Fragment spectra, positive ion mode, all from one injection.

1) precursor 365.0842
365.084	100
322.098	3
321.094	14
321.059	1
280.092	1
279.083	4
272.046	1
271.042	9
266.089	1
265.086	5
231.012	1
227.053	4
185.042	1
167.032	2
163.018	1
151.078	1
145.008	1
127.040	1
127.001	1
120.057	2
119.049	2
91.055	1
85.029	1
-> [M+Na]+ of C15H18O9; a weak lead is O=C(O)CC(=O)OCC1OC(Oc2ccccc2)C(O)C(O)C1O or something close to it. Retention 2.2 min.
Fragment ions: 85.029: C4H5O2+ | 91.055: C7H7+ | 119.049: C8H7O+ | 120.057: C8H8O+• | 167.032: C6H8NaO4+ | 185.042: C6H10NaO5+ | 227.053: C8H12NaO6+ | 231.012: C6H8NaO8+ | 271.042: C9H12NaO8+ (C6H6O lost) | 279.083: C12H16NaO6+ (C3H2O3 lost) | 321.094: C14H18NaO7+ (CO2 lost) | 365.084: C15H18NaO9+ (precursor)
Ranked candidates for C15H18O9 [M+Na]+: O=C(O)CC(=O)OCC1OC(Oc2ccccc2)C(O)C(O)C1O, p=0.68 | other, p=0.32

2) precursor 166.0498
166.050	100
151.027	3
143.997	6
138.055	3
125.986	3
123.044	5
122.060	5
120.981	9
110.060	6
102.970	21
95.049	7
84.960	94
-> Composition C8H8NO3+; not identified further. May be an in-source fragment. Some main peaks are unassigned, so the spectrum may be mixed. Retention 2.2 min.

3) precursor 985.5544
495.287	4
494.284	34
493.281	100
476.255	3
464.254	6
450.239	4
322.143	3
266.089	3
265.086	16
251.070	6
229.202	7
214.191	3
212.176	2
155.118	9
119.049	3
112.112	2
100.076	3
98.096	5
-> Best ion formula, uncertain: C56H73N8O8+. Retention 2.2 min.
Fragment ions: 98.096: C6H12N+ | 155.118: C8H15N2O+ | 229.202: C11H25N4O+ | 251.070: C16H11O3+

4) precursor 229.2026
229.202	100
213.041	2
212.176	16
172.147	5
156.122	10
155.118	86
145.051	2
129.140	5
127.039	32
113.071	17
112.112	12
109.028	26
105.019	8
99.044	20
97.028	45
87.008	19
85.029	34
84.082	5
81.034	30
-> Composition C11H25N4O+; not identified further. A better scan would help confirm this. Retention 2.2 min.

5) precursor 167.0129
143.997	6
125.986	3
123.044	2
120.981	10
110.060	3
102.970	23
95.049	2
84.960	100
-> Reads as calcium adduct ion (CaC5H7N2O2+). Retention 2.2 min.

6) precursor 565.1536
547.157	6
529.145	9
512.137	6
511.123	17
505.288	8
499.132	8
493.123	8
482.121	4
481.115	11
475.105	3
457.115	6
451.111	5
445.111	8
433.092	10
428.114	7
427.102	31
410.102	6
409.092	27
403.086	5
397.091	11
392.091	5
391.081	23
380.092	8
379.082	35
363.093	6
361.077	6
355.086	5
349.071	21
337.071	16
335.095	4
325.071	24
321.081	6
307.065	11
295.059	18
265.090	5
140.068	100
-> Composition C26H29O14+; not identified further. Some main peaks are unassigned, so the spectrum may be mixed. Retention 2.3 min.

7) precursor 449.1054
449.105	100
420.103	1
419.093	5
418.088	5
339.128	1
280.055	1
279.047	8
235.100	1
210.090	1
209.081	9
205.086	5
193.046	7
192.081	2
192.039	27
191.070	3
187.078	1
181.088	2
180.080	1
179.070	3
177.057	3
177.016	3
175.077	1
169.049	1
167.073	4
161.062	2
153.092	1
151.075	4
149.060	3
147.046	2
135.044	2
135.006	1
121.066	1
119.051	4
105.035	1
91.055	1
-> Best ion formula, uncertain: C21H21O11+. May be an in-source fragment. Retention 2.3 min.

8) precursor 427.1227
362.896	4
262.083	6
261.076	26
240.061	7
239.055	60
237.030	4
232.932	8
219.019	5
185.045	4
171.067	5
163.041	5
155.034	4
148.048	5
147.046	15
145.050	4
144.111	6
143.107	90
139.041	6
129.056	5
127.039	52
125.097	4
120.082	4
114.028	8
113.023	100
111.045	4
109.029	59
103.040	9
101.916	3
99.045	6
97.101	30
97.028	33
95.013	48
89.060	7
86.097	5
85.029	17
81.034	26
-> Best ion formula, uncertain: C19H23O11+. Another ion of the same compound would help confirm this. Retention 2.3 min.
Fragment ions: 81.034: C5H5O+ | 85.029: C4H5O2+ | 89.060: C4H9O2+ | 95.013: C5H3O2+ | 97.028: C5H5O2+ | 97.101: C7H13+ | 99.045: C5H7O2+ | 103.040: C4H7O3+ | 109.029: C6H5O2+ | 113.023: C5H5O3+ | 127.039: C6H7O3+ | 129.056: C6H9O3+ | 143.107: C8H15O2+ | 145.050: C6H9O4+ | 239.055: C11H11O6+ | 261.076: C14H13O5+

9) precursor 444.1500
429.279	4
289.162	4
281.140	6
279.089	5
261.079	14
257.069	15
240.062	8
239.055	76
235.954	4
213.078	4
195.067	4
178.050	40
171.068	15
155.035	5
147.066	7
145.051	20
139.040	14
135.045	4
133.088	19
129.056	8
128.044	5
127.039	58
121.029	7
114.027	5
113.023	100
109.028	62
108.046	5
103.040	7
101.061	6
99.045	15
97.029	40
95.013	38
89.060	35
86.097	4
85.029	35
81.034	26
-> Best ion formula, uncertain: C19H26NO11+. Retention 2.3 min.
Fragment ions: 81.034: C5H5O+ | 85.029: C4H5O2+ | 89.060: C4H9O2+ | 95.013: C5H3O2+ | 97.029: C5H5O2+ | 99.045: C5H7O2+ | 103.040: C4H7O3+ | 109.028: C6H5O2+ | 113.023: C5H5O3+ | 121.029: C7H5O2+ | 127.039: C6H7O3+ | 135.045: C8H7O2+ | 171.068: C11H9NO+• | 178.050: C9H8NO3+ | 239.055: C11H11O6+ | 261.079: C17H11NO2+• | 281.140: C15H21O5+

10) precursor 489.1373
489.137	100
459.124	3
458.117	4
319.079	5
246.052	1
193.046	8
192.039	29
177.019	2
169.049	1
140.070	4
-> Likely formula C22H26O11 ([M+Na]+, ion C22H26NaO11+). Retention 2.3 min.
Fragment ions: 177.019: C9H5O4+ | 192.039: C8H9NaO4+• | 193.046: C8H10NaO4+ | 319.079: C14H16NaO7+ | 458.117: C21H23NaO10+• | 459.124: C21H24NaO10+ (CH2O lost) | 489.137: C22H26NaO11+ (precursor)

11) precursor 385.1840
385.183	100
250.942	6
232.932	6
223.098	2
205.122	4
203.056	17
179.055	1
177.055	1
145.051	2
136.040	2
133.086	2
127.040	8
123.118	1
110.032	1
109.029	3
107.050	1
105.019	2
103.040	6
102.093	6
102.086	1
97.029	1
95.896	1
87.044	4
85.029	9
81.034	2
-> Fragments with one fitting formula: 133.086 C6H13O3+, 109.029 C6H5O2+, 105.019 C3H5O4+, 97.029 C5H5O2+, 87.044 C4H7O2+, 85.029 C4H5O2+, 81.034 C5H5O+. Retention 2.3 min.

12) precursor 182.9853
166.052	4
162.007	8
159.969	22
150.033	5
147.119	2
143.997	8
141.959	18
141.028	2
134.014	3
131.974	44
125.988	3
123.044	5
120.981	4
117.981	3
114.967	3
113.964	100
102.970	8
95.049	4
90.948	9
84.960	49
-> Reads as inorganic or metal-containing ion. Retention 2.3 min.

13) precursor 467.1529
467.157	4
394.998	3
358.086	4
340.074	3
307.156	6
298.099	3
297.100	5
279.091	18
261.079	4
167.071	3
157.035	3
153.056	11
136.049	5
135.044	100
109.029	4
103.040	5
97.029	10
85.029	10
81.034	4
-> Likely formula C22H26O11 ([M+H]+, ion C22H27O11+). Another ion of the same compound would help confirm this. Retention 2.3 min.
Fragment ions: 81.034: C5H5O+ | 85.029: C4H5O2+ | 97.029: C5H5O2+ | 103.040: C4H7O3+ | 135.044: C8H7O2+ | 307.156: C17H23O5+ | 467.157: C22H27O11+ (precursor)

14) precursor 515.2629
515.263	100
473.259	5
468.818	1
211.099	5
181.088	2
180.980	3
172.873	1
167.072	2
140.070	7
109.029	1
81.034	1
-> [M+Na]+ of C28H36N4O4; a weak lead is O=C1C2c3cc(ccc3OC2c2ccc(O)cc2)C2CC(O)=NCCCN1CCCCNCCCN2 or something close to it. Class: 2-arylbenzofuran flavonoids. Another ion of the same compound would help confirm this. Retention 2.3 min.
Fragment ions: 81.034: C5H5O+ | 140.070: C7H10NO2+ | 167.072: C12H9N+• | 181.088: C13H11N+• | 211.099: C14H13NO+• | 515.263: C28H36N4NaO4+ (precursor)

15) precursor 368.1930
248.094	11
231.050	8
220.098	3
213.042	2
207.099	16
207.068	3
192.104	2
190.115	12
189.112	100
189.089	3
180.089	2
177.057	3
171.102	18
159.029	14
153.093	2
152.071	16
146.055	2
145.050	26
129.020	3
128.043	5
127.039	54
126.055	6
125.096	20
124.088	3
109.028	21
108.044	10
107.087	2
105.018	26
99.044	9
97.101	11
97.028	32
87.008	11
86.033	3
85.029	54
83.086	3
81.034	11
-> Likely formula C15H26O9 ([M+NH4]+, ion C15H30NO9+). Retention 2.3 min.
Fragment ions: 81.034: C5H5O+ | 85.029: C4H5O2+ | 87.008: C3H3O3+ | 97.028: C5H5O2+ | 97.101: C7H13+ | 99.044: C5H7O2+ | 105.018: C3H5O4+ | 109.028: C6H5O2+ | 125.096: C8H13O+ | 127.039: C6H7O3+ | 145.050: C6H9O4+ | 152.071: C8H10NO2+ | 159.029: C6H7O5+ | 171.102: C9H15O3+ | 189.112: C9H17O4+

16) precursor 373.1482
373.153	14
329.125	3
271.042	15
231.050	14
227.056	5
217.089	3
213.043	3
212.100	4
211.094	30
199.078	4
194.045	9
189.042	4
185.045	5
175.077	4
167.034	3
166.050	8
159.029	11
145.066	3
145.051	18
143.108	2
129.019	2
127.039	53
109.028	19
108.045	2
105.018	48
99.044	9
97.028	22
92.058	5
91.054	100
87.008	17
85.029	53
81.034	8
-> Likely formula C15H26O9 ([M+Na]+, ion C15H26NaO9+). Another ion of the same compound would help confirm this. Retention 2.3 min.
Fragment ions: 81.034: C5H5O+ | 85.029: C4H5O2+ | 87.008: C3H3O3+ | 91.054: C7H7+ | 97.028: C5H5O2+ | 99.044: C5H7O2+ | 105.018: C3H5O4+ | 109.028: C6H5O2+ | 127.039: C6H7O3+ | 159.029: C6H7O5+ | 185.045: C8H9O5+ | 211.094: C9H16NaO4+ | 231.050: C9H11O7+ | 271.042: C9H12NaO8+

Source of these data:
Organism or sample type: Zea mays
MS platform: Q-Exactive
Preparation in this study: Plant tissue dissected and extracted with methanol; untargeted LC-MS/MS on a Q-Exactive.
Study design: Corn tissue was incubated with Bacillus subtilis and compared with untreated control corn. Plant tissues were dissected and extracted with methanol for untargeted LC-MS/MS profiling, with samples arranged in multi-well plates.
Treatment: untreated control
Material: corn plant tissue
Extract: methanol
Study: Corn-Bacillus Interaction V
